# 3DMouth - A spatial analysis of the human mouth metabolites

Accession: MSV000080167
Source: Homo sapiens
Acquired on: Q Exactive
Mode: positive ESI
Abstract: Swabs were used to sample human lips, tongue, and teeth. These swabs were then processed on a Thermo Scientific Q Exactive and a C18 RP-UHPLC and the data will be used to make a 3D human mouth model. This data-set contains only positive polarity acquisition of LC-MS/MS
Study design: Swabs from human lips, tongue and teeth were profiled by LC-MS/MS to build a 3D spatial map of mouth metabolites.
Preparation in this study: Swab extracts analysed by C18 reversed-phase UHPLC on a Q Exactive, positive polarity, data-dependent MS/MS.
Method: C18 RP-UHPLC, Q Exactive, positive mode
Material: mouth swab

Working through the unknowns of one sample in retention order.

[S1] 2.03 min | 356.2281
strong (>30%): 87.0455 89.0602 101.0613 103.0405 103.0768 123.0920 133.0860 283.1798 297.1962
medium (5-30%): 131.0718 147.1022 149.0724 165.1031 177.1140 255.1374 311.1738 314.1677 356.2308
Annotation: Low-mass fragments fit 89.0602 C4H9O2+, 87.0455 C4H7O2+.

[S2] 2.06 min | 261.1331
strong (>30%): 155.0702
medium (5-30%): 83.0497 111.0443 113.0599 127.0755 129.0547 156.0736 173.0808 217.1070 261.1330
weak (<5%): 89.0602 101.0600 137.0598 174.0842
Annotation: Probably not a sample metabolite as such: magnesium adduct ion, MgC12H19N3O2+. (p = 0.65)

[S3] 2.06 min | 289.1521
strong (>30%): 114.0916 [C6H12NO+] 145.0735 [C7H10N2Na+] 158.1175 [C8H16NO2+] 179.0001 289.1521 [C14H22N2NaO3+ (precursor)]
medium (5-30%): 116.9636 134.9756 159.1210 189.0633 [C8H10N2NaO2+] 202.1102 271.0258
weak (<5%): 123.1178 146.0784 155.0714 160.9916 180.0043 181.0028
Annotation: Best ion formula, uncertain: C14H22N2NaO3+. Another ion of the same compound would help confirm this. (p = 0.84)

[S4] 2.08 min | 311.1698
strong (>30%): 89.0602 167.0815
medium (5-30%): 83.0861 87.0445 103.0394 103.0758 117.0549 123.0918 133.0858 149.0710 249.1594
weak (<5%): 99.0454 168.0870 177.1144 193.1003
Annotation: Best ion formula, uncertain: C13H27O8+. Some main peaks are unassigned, so the spectrum may be mixed.

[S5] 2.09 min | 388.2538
strong (>30%): 89.0602 [C4H9O2+] 133.0860 155.0703
medium (5-30%): 111.0443 [C6H7O2+] 134.0892 173.0808 177.1121 [C8H17O4+] 217.1069 371.2275 [C16H35O9+] 372.2306
weak (<5%): 83.0497 87.0446 [C4H7O2+] 90.0635 107.0707 156.0739 221.1384 283.1755 327.2004
Annotation: Tentatively Octaethylene glycol, OCCOCCOCCOCCOCCOCCOCCOCCO (C16H34O9, [M+NH4]+). (p = 0.54).
Ranked candidates for C16H34O9 [M+NH4]+: Octaethylene glycol, OCCOCCOCCOCCOCCOCCOCCOCCO, p=54%; none of these, p=46%

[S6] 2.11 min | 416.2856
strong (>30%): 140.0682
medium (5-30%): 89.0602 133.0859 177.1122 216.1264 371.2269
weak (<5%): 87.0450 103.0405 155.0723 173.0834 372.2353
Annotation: Best ion formula, uncertain: C18H42NO9+. A better scan would help confirm this. Some main peaks are unassigned, so the spectrum may be mixed.

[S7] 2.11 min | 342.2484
strong (>30%): 89.0602 [C4H9O2+] 103.0757 [C5H11O2+] 133.0860 147.1015 [C7H15O3+] 297.1904 [C13H29O7+] 342.2481 [C15H36NO7+ (precursor)]
medium (5-30%): 87.0446 [C4H7O2+] 103.0394 [C4H7O3+] 107.0706 [C4H11O3+] 117.0547 [C5H9O3+] 149.0708 177.1120 [C8H17O4+] 192.0793 193.0970 214.0286 255.1339 297.1592 298.1932
Annotation: C15H36NO7+; most likely C15H32O7 as [M+NH4]+. No structure assigned. A better scan would help confirm this. (p = 0.74)

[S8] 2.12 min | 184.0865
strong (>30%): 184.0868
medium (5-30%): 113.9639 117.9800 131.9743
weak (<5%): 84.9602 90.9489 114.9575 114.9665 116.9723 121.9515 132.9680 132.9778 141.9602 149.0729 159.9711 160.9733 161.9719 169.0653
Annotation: Likely inorganic or metal-containing ion. (p = 0.80)

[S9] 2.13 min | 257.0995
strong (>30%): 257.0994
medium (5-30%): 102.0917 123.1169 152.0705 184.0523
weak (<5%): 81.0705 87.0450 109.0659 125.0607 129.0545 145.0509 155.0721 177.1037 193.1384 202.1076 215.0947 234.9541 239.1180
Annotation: The ion is C10H18NaO6+. Another ion of the same compound would help confirm this.

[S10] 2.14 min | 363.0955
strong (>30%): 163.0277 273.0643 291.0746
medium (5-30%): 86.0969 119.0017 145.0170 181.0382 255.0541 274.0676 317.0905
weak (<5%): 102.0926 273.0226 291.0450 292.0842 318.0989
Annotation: Formula candidates: C14H20ClN2O7+ 0.10. Losses from the precursor: CH2O2 to 317.0905. Low-mass fragments fit 86.0969 C5H12N+.

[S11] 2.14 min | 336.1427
strong (>30%): 336.1428 [C16H19N5NaO2+ (precursor)]
medium (5-30%): 214.0587 [C9H9N3NaO2+]
weak (<5%): 145.0740 188.0793 [C8H11N3NaO+] 215.0649 293.1411 [C15H18N4NaO+] 319.1157 [C16H16N4NaO2+] 320.1243
Annotation: C16H19N5NaO2+; most likely C16H19N5O2 as [M+Na]+. No structure assigned. (p = 0.82)

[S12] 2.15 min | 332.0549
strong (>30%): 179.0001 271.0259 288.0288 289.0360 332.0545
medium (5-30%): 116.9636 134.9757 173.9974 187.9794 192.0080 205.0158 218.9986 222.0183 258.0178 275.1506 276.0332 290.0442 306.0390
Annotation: Probably not a sample metabolite as such: iron adduct ion, FeC12H20O7+. (p = 0.80)

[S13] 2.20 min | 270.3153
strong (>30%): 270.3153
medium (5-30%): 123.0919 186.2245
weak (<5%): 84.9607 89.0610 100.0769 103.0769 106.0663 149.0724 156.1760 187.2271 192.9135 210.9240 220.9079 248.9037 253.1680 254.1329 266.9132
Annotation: Best ion formula, uncertain: C18H40N+. A better scan would help confirm this.

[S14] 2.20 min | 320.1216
strong (>30%): 320.1214 [C13H19N3NaO5+ (precursor)]
weak (<5%): 87.0453 [C4H7O2+] 88.0767 [C4H10NO+] 101.0610 [C5H9O2+] 123.0936 [C7H11N2+] 128.0722 [C6H10NO2+] 129.0533 155.0719 156.1760 173.0825 188.0818 205.1362 [C12H17N2O+] 214.0614 232.0693 [C9H11N3NaO3+] 303.0950 [C13H16N2NaO5+] 304.1004
Annotation: Best ion formula, uncertain: C13H19N3NaO5+. (p = 0.62)

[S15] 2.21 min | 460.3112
strong (>30%): 89.0602 [C4H9O2+] 133.0859 177.1121 [C8H17O4+] 415.2532 [C18H39O10+]
medium (5-30%): 87.0455 [C4H7O2+] 90.0644 134.0910 221.1424 371.2330 416.2652 460.3126 [C20H46NO10+ (precursor)]
weak (<5%): 140.0697 327.2047
Annotation: Tentatively PEG-10EO, CCOCCOCCOCCOCCOCCOCCOCCOCCOCCO (C20H42O10, [M+NH4]+). (p = 0.55).
Ranked candidates for C20H42O10 [M+NH4]+: PEG-10EO, CCOCCOCCOCCOCCOCCOCCOCCOCCOCCO, p=55%; none of these, p=45%

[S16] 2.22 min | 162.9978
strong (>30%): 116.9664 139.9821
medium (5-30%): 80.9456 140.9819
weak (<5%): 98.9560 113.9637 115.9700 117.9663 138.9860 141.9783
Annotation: Likely inorganic or metal-containing ion. (p = 0.80)

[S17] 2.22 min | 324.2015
strong (>30%): 100.0761
medium (5-30%): 88.0763 89.0603 [C4H9O2+] 133.0859 155.0703 173.0809 217.1068 218.1105 261.1330 [C12H21O6+]
weak (<5%): 87.0453 [C4H7O2+] 101.0808 111.0456 123.0931 149.0726 156.0759 175.0894 226.0716 279.1512
Annotation: The ion is C14H30NO7+. A better scan would help confirm this. (p = 0.94)

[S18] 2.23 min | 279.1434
strong (>30%): 155.0702 173.0808 261.1331 [C12H21O6+]
medium (5-30%): 83.0497 [C5H7O+] 89.0602 [C4H9O2+] 101.0601 [C5H9O2+] 111.0443 [C6H7O2+] 129.0547 [C6H9O3+] 151.0965 [C6H15O4+] 156.0737 174.0842 217.1077 [C10H17O5+] 219.0762
weak (<5%): 88.0763 125.1077 133.0860 149.0232 262.1370
Annotation: [M+H]+ of C12H22O7; a weak lead is O=C(CCCCC(=O)OCCOCCO)OCCO or something close to it. (p = 0.52).
Ranked candidates for C12H22O7 [M+H]+: O=C(CCCCC(=O)OCCOCCO)OCCO, p=27%; 6-[2-[2-(2-hydroxyethoxy)ethoxy]ethoxy]-6-oxohexanoic acid, O=C(O)CCCCC(=O)OCCOCCOCCO, p=3%; none of these, p=70%

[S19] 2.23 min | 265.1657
strong (>30%): 100.0761 [C5H10NO+] 248.1393 [C13H18N3O2+] 265.1658 [C13H21N4O2+ (precursor)]
medium (5-30%): 75.1004 83.0862 [C6H11+] 88.0762 [C4H10NO+] 102.0553 [C4H8NO2+] 149.0708 [C8H9N2O+] 167.0815 [C8H11N2O2+] 175.0501 184.1333 [C10H18NO2+] 192.0768 [C9H10N3O2+] 249.1421
weak (<5%): 89.0611 101.0805 220.1077 [C11H14N3O2+] 223.1107 248.1157
Annotation: C13H21N4O2+; most likely C13H20N4O2 as [M+H]+. No structure assigned. (p = 0.73)

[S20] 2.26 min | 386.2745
strong (>30%): 89.0602 [C4H9O2+] 103.0757 [C5H11O2+] 133.0860 147.1015 [C7H15O3+] 341.2168 [C15H33O8+] 386.2747 [C17H40NO8+ (precursor)]
medium (5-30%): 104.0801 148.1051 177.1122 [C8H17O4+] 297.1918 [C13H29O7+] 342.2203
weak (<5%): 87.0455 90.0646 134.0911 178.1178 221.1398 253.1685 341.1592
Annotation: Best ion formula, uncertain: C17H40NO8+. (p = 0.59)

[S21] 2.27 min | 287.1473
strong (>30%): 214.0586 [C9H9N3NaO2+] 287.1477 [C13H20N4NaO2+ (precursor)]
medium (5-30%): 114.0916 [C6H12NO+] 158.1176 [C8H16NO2+] 179.0002 215.0622
weak (<5%): 90.9778 173.9996 214.0301 271.0300
Annotation: Best ion formula, uncertain: C13H20N4NaO2+. Another ion of the same compound would help confirm this. (p = 0.71)

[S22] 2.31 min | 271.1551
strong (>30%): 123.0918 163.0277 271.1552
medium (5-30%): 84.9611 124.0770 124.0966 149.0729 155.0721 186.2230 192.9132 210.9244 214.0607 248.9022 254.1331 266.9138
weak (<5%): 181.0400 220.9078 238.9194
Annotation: C15H19N4O+; most likely C15H18N4O as [M+H]+. No structure assigned.

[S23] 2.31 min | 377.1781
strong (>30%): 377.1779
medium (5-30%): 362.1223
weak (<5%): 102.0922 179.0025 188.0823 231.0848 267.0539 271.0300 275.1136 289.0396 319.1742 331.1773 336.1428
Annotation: The ion is C15H30NaO9+. Another ion of the same compound would help confirm this.

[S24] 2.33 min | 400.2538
strong (>30%): 89.0603 [C4H9O2+] 103.0758 [C5H11O2+] 133.0860 193.0973
medium (5-30%): 87.0454 [C4H7O2+] 101.0608 [C5H9O2+] 103.0404 [C4H7O3+] 111.0455 [C6H7O2+] 123.0923 147.0668 [C6H11O4+] 147.1034 [C7H15O3+] 149.0728 177.1143 [C8H17O4+] 253.1688 327.2064 341.2246 355.2003 [C15H31O9+] 400.2576 [C17H38NO9+ (precursor)]
Annotation: Best ion formula, uncertain: C17H38NO9+. A better scan would help confirm this. (p = 0.81)

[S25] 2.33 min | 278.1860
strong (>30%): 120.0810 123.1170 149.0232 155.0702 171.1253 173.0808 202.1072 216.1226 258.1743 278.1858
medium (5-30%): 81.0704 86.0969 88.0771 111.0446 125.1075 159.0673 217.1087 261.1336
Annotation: Low-mass fragments fit 88.0771 C4H10NO+, 86.0969 C5H12N+.
